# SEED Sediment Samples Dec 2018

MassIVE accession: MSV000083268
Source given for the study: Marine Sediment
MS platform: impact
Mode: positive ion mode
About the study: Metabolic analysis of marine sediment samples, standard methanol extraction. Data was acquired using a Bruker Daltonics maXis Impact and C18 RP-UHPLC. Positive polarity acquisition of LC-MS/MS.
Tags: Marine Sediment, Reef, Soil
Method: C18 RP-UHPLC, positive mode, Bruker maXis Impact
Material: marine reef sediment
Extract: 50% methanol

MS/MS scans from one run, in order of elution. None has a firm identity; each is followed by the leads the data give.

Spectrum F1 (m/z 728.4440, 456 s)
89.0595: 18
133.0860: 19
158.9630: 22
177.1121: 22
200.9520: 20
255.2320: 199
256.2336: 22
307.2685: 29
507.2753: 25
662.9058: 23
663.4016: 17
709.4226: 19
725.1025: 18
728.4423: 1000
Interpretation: By mass alone: 133.0860 C6H13O3+, 89.0595 C4H9O2+.

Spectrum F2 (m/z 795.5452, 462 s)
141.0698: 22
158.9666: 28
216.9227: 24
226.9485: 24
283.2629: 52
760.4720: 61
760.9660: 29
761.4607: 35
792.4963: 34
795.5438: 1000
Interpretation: Best ion formula, uncertain: C39H80NaO14+. This ion alone may not settle the call.

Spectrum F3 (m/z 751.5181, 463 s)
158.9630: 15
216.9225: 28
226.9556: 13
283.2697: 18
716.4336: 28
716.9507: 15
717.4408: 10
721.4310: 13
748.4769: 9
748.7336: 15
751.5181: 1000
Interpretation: Ion formula C37H76NaO13+; adduct and structure open. This ion alone may not settle the call.
